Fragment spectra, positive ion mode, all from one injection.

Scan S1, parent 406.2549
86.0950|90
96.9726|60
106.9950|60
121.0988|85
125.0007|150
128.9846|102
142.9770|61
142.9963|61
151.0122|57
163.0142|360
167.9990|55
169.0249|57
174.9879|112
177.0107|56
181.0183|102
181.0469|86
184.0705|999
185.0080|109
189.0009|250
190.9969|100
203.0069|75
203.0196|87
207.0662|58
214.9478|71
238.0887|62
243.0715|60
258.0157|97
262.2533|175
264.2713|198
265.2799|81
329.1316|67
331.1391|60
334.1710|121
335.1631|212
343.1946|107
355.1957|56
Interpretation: Small ions: 142.9963 C5H3O5+, 86.0950 C5H12N+. RT = 7.2 min

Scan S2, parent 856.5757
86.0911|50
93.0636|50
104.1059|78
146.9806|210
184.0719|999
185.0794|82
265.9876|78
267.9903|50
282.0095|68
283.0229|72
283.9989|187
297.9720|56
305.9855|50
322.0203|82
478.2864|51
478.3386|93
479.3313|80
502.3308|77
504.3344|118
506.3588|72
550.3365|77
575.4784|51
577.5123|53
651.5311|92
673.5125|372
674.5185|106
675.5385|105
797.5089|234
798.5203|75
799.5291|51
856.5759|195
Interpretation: Ion formula probably C48H84NNaO8P+. This ion alone may not settle the call. RT = 7.8 min.
Peak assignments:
  856.5759 = C48H84NNaO8P+ precursor
  799.5291 = C45H77NaO8P+ loss of C3H7N
  797.5089 = C45H75NaO8P+ loss of C3H9N
  104.1059 = C5H14NO+

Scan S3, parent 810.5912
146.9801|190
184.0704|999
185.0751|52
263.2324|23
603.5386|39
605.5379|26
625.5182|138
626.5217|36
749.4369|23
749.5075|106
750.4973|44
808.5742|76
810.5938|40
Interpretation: Ion formula probably C46H85NO8P+. A better scan would help confirm this. RT = 11.7 min

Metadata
Species: Homo sapiens
Acquired on: maXis
Material: plasma
Project: S aureus infection biomarkers
